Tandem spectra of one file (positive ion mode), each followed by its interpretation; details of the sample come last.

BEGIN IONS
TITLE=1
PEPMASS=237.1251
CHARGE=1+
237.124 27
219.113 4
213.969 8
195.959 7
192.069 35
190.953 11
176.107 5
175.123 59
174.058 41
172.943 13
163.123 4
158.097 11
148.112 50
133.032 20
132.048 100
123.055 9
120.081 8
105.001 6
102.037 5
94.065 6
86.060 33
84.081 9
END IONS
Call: By mass alone: 158.097 C11H12N+, 148.112 C10H14N+, 123.055 C6H7N2O+, 120.081 C8H10N+, 94.065 C6H8N+, 86.060 C4H8NO+, 84.081 C5H10N+. No formula scored well. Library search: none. Eluted at 0.7 min.

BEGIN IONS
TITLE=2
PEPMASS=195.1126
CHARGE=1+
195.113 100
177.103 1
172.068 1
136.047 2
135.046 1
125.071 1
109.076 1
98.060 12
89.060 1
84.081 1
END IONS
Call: Tentative composition C10H15N2O2+. This scan alone may not settle the call. Estimated probability 0.84. Eluted at 0.8 min.
Annotated peaks: m/z 84.081 C5H10N+; m/z 98.060 C5H8NO+ (C5H7NO lost); m/z 109.076 C6H9N2+ (C4H6O2 lost); m/z 125.071 C6H9N2O+ (C4H6O lost); m/z 177.103 C10H13N2O+ (H2O lost); m/z 195.113 precursor

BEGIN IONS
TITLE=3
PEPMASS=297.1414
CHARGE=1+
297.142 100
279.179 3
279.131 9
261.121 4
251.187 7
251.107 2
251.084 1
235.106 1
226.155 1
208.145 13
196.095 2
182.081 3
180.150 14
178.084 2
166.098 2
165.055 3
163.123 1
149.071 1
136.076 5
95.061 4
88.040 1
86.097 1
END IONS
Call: Ion formula C12H22N2NaO5+; adduct and structure open. Another ion of the same compound would help confirm this. Eluted at 0.6 min.

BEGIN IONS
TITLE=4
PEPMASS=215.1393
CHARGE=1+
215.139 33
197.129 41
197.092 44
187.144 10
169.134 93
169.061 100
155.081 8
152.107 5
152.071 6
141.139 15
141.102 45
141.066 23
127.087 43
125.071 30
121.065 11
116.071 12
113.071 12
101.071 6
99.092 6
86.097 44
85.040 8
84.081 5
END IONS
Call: Tentative composition C10H19N2O3+. Estimated probability 0.62. Eluted at 0.7 min.
Candidates for C10H18N2O3 [M+H]+, with the chance of each: CC(C)CC1NC(=O)C(C(C)O)NC1=O 0.17; 3-butan-2-yl-6-(1-hydroxyethyl)piperazine-2,5-dione, CCC(C)C1NC(=O)C(C(C)O)NC1=O (in silico) 0.03; not listed 0.80
Annotated peaks: m/z 84.081 C5H10N+; m/z 85.040 C3H5N2O+; m/z 86.097 C5H12N+; m/z 99.092 C5H11N2+; m/z 101.071 C4H9N2O+; m/z 113.071 C5H9N2O+; m/z 116.071 C5H10NO2+ (C5H9NO lost); m/z 121.065 C8H9O+ (C2H10N2O2 lost); m/z 125.071 C6H9N2O+ (C4H10O2 lost); m/z 127.087 C6H11N2O+ (C4H8O2 lost); m/z 141.066 C6H9N2O2+ (C4H10O lost); m/z 141.102 C7H13N2O+ (C3H6O2 lost); m/z 141.139 C8H17N2+ (C2H2O3 lost); m/z 152.071 C8H10NO2+ (C2H9NO lost); m/z 152.107 C9H14NO+ (CH5NO2 lost); m/z 155.081 C7H11N2O2+ (C3H8O lost); m/z 169.134 C9H17N2O+ (CH2O2 lost); m/z 187.144 C9H19N2O2+ (CO lost); m/z 197.129 C10H17N2O2+ (H2O lost); m/z 215.139 precursor

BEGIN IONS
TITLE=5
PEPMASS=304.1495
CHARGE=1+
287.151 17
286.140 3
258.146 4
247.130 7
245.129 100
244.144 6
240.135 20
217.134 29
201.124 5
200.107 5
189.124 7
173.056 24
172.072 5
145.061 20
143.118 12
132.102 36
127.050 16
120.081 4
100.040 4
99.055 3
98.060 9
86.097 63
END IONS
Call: C12H22N3O6+; most likely C12H21N3O6 as [M+H]+. No structure assigned. Likely class: Polypeptides. Estimated probability 0.99. Eluted at 0.9 min.
Candidates for C12H21N3O6 [M+H]+, with the chance of each: Asp-Gly-Leu, CC(C)CC(NC(=O)CNC(=O)C(N)CC(=O)O)C(=O)O 0.15; Asp-Gly-Ile, CCC(C)C(NC(=O)CNC(=O)C(N)CC(=O)O)C(=O)O 0.08; not listed 0.77
Annotated peaks: m/z 86.097 C5H12N+; m/z 98.060 C5H8NO+; m/z 127.050 C5H7N2O2+; m/z 132.102 C6H14NO2+; m/z 143.118 C7H15N2O+; m/z 145.061 C5H9N2O3+; m/z 172.072 C6H10N3O3+; m/z 173.056 C6H9N2O4+; m/z 189.124 C8H17N2O3+; m/z 201.124 C9H17N2O3+; m/z 240.135 C11H18N3O3+ (CH2O2 + H2O lost); m/z 247.130 C10H19N2O5+ (C2H3NO lost)

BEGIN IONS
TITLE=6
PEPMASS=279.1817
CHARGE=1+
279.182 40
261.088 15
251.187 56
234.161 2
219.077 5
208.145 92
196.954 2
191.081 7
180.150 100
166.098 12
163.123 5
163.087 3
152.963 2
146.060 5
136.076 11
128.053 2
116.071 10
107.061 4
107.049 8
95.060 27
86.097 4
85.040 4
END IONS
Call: Tentative composition C14H23N4O2+. Another ion of the same compound would help confirm this. Estimated probability 0.60. Eluted at 0.6 min.
Annotated peaks: m/z 95.060 C5H7N2+; m/z 107.049 C7H7O+; m/z 116.071 C5H10NO2+; m/z 136.076 C8H10NO+; m/z 146.060 C9H8NO+; m/z 163.123 C10H15N2+; m/z 166.098 C8H12N3O+; m/z 180.150 C10H18N3+ (C4H5NO2 lost); m/z 191.081 C10H11N2O2+ (C4H12N2 lost); m/z 208.145 C11H18N3O+ (C3H5NO lost); m/z 251.187 C13H23N4O+ (CO lost); m/z 279.182 precursor

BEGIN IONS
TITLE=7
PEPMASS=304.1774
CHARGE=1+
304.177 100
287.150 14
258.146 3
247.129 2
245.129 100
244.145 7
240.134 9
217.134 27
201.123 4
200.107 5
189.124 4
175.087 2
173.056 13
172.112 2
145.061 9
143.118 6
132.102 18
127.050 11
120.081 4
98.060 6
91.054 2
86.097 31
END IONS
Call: [M+H]+ of C15H21N5O2; probably N=C(N)NCCCC1NC(=O)C(Cc2ccccc2)NC1=O or a near isomer. Likely class: Carboxylic acids and derivatives. Estimated probability 0.72. Eluted at 1.0 min.
Candidates for C15H21N5O2 [M+H]+, with the chance of each: N=C(N)NCCCC1NC(=O)C(Cc2ccccc2)NC1=O 0.72; not listed 0.28
Annotated peaks: m/z 86.097 C5H12N+; m/z 98.060 C5H8NO+; m/z 127.050 C5H7N2O2+; m/z 132.102 C6H14NO2+; m/z 143.118 C7H15N2O+; m/z 200.107 C13H14NO+; m/z 217.134 C13H17N2O+ (C2H5N3O lost); m/z 244.145 C14H18N3O+ (CH4N2O lost); m/z 245.129 C14H17N2O2+ (CH5N3 lost); m/z 287.150 C15H19N4O2+ (NH3 lost); m/z 304.177 precursor

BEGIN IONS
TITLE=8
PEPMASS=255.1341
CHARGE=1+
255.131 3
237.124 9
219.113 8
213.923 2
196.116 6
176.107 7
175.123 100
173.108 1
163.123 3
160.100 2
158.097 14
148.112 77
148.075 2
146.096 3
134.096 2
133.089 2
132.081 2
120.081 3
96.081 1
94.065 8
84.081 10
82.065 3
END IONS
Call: [M+H]+ of C12H18N2O4, probably pyrraline, NC(CCCCn1c(C=O)ccc1CO)C(=O)O. Estimated probability 0.70. Eluted at 0.8 min.
Candidates for C12H18N2O4 [M+H]+, with the chance of each: pyrraline, NC(CCCCn1c(C=O)ccc1CO)C(=O)O 0.70; NC(CCCCc1cc(CO)[nH]c1C=O)C(=O)O 0.04; not listed 0.26
Annotated peaks: m/z 84.081 C5H10N+; m/z 94.065 C6H8N+; m/z 148.112 C10H14N+; m/z 158.097 C11H12N+ (CH7NO4 lost); m/z 175.123 C11H15N2+ (CH4O4 lost); m/z 176.107 C11H14NO+ (CH5NO3 lost); m/z 219.113 C12H15N2O2+ (2 H2O lost); m/z 237.124 C12H17N2O3+ (H2O lost)

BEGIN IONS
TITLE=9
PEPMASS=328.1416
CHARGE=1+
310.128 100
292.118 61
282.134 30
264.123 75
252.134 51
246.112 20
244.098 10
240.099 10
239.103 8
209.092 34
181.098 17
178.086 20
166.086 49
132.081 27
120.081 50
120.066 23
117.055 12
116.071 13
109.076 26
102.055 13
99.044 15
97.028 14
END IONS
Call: By mass alone: 132.081 C9H10N+, 120.081 C8H10N+, 120.066 C4H10NO3+, 117.055 C5H9O3+, 116.071 C5H10NO2+, 109.076 C6H9N2+, 102.055 C4H8NO2+, 99.044 C5H7O2+, 97.028 C5H5O2+. Commonly read as 120.081 (phenylalanine immonium), though other structures fit. No formula scored well. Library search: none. Eluted at 0.6 min.

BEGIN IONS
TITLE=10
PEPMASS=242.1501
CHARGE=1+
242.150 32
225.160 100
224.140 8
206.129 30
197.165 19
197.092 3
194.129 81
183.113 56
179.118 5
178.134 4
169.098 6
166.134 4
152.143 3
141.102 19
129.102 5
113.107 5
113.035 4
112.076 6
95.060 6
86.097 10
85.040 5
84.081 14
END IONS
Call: C11H20N3O3+; most likely C11H19N3O3 as [M+H]+. No structure assigned. Estimated probability 0.81. Eluted at 0.8 min.
Annotated peaks: m/z 84.081 C5H10N+; m/z 85.040 C3H5N2O+; m/z 86.097 C5H12N+; m/z 95.060 C5H7N2+; m/z 112.076 C6H10NO+; m/z 113.107 C6H13N2+; m/z 129.102 C6H13N2O+; m/z 141.102 C7H13N2O+; m/z 166.134 C9H16N3+ (C2H4O3 lost); m/z 169.098 C8H13N2O2+ (C3H7NO lost); m/z 179.118 C10H15N2O+ (CH5NO2 lost); m/z 183.113 C9H15N2O2+ (C2H5NO lost); m/z 194.129 C10H16N3O+ (CH4O2 lost); m/z 206.129 C11H16N3O+ (2 H2O lost); m/z 224.140 C11H18N3O2+ (H2O lost); m/z 242.150 precursor

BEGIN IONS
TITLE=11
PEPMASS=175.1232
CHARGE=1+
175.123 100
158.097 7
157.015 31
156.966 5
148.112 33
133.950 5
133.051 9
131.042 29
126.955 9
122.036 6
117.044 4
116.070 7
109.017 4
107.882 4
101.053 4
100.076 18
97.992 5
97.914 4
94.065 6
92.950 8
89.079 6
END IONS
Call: Ion formula C11H15N2+; adduct and structure open. Eluted at 0.8 min.

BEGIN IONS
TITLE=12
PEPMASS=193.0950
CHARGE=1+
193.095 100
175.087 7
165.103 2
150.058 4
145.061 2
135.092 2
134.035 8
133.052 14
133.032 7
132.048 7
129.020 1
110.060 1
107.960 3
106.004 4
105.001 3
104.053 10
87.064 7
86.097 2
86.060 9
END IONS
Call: Ion formula C8H14N2NaO2+; adduct and structure open. Another ion of the same compound would help confirm this. Eluted at 0.7 min.

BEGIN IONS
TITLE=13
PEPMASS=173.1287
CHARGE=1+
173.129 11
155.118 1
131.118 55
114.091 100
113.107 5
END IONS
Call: [M+H]+ of C8H16N2O2, probably N-(4-acetamidobutyl)acetamide, CC(=O)NCCCCNC(C)=O. Likely class: Carboxylic acids and derivatives. Estimated probability 0.78. Eluted at 0.5 min.
Candidates for C8H16N2O2 [M+H]+, with the chance of each: N-(4-acetamidobutyl)acetamide, CC(=O)NCCCCNC(C)=O 0.78; not listed 0.22
Annotated peaks: m/z 113.107 C6H13N2+ (C2H4O2 lost); m/z 114.091 C6H12NO+ (piece *CCCCNC(C)=O); m/z 131.118 C6H15N2O+ (C2H2O lost); m/z 173.129 precursor

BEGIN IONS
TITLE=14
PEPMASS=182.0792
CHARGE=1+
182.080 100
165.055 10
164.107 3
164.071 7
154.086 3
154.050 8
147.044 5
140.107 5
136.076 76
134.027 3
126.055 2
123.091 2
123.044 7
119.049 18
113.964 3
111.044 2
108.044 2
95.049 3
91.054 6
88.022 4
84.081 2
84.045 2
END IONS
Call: Tentative composition C7H13NNaO3+. This scan alone may not settle the call. Eluted at 0.6 min.

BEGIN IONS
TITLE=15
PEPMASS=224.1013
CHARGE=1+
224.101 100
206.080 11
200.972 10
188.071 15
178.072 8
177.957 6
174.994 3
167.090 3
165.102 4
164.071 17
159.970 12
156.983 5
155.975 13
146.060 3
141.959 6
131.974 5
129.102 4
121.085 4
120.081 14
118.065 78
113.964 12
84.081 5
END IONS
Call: By mass alone: 120.081 C8H10N+, 118.065 C8H8N+, 84.081 C5H10N+. Commonly read as 120.081 (phenylalanine immonium), though other structures fit. No formula scored well. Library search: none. Eluted at 1.0 min.

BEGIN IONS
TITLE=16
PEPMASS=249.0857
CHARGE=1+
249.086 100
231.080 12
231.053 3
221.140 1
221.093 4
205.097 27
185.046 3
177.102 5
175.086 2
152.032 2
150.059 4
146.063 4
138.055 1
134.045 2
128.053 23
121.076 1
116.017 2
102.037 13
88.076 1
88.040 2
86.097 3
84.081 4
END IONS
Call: Ion formula C10H14N2NaO4+; adduct and structure open. Another ion of the same compound would help confirm this. Eluted at 0.6 min.

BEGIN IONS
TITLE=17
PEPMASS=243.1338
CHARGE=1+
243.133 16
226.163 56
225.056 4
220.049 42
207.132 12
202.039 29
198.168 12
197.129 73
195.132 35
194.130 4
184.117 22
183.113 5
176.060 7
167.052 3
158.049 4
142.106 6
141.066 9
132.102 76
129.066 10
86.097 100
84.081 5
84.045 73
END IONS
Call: C11H19N2O4+; most likely C11H18N2O4 as [M+H]+. No structure assigned. Likely class: Carboxylic acids and derivatives. Estimated probability 0.80. Eluted at 0.8 min.
Candidates for C11H18N2O4 [M+H]+, with the chance of each: Pyroglutamylleucine, CC(C)CC(NC(=O)C1CCC(=O)N1)C(=O)O 0.15; PyroglutamylIsoleucine, CCC(C)C(NC(=O)C1CCC(=O)N1)C(=O)O 0.06; not listed 0.79
Annotated peaks: m/z 84.045 C4H6NO+; m/z 84.081 C5H10N+; m/z 86.097 C5H12N+; m/z 129.066 C5H9N2O2+; m/z 132.102 C6H14NO2+; m/z 141.066 C6H9N2O2+; m/z 183.113 C9H15N2O2+ (C2H4O2 lost); m/z 197.129 C10H17N2O2+ (CH2O2 lost); m/z 243.133 precursor

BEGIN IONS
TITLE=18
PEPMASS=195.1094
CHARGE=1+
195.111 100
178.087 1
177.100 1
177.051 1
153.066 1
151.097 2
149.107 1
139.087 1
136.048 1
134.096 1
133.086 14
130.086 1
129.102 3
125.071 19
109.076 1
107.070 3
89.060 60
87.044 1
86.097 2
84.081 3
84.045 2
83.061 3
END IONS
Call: By mass alone: 133.086 C6H13O3+, 89.060 C4H9O2+. Commonly read as 133.086 (polyethylene glycol unit), 89.060 (polyethylene glycol unit), though other structures fit. No formula scored well. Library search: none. Eluted at 0.5 min.

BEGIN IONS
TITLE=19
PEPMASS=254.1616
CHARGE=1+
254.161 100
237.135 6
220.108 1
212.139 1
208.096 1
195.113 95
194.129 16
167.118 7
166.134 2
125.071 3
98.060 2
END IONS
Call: Tentatively Verpacamide A, NC(N)=NCCCC1NC(=O)C2CCCN2C1=O or a related isomer (C11H19N5O2, [M+H]+). Likely class: Carboxylic acids and derivatives. Estimated probability 0.60. Eluted at 0.5 min.
Candidates for C11H19N5O2 [M+H]+, with the chance of each: Verpacamide A, NC(N)=NCCCC1NC(=O)C2CCCN2C1=O 0.60; not listed 0.40
Annotated peaks: m/z 167.118 C9H15N2O+ (C2H5N3O lost); m/z 194.129 C10H16N3O+ (CH4N2O lost); m/z 195.113 C10H15N2O2+ (CH5N3 lost); m/z 237.135 C11H17N4O2+ (NH3 lost); m/z 254.161 precursor

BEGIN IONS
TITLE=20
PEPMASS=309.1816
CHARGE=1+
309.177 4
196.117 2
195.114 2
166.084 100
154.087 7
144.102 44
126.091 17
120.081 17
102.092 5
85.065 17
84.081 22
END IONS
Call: Tentative composition C16H25N2O4+. Estimated probability 0.60. Eluted at 0.6 min.
Annotated peaks: m/z 84.081 C5H10N+; m/z 85.065 C5H9O+; m/z 102.092 C5H12NO+; m/z 120.081 C8H10N+; m/z 126.091 C7H12NO+; m/z 144.102 C7H14NO2+; m/z 154.087 C8H12NO2+

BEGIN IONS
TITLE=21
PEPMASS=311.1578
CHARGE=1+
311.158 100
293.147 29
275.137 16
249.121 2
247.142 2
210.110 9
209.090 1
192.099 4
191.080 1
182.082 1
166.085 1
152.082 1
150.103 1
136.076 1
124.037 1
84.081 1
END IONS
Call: Tentative composition C13H24N2NaO5+. Estimated probability 0.57. Eluted at 0.8 min.
Annotated peaks: m/z 124.037 C4H7NNaO2+; m/z 192.099 C9H15NNaO2+; m/z 209.090 C8H14N2NaO3+; m/z 210.110 C9H17NNaO3+; m/z 247.142 C12H20N2NaO2+ (CH2O2 + H2O lost); m/z 249.121 C11H18N2NaO3+ (C2H6O2 lost); m/z 293.147 C13H22N2NaO4+ (H2O lost); m/z 311.158 precursor

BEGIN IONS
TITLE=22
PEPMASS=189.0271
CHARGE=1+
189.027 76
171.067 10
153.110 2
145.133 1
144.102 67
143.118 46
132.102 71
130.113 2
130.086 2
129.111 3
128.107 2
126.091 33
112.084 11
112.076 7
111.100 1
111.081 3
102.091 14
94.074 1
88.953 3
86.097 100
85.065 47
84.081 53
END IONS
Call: Ion formula C7H6N2NaO3+; adduct and structure open. Another ion of the same compound would help confirm this. Much of the strong signal is not assigned to this ion. Eluted at 0.7 min.

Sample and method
Sample origin: Bacillus subtilis
Mass spectrometer: Q Exactive
Data set: Bacillus-Fungus interaction IV
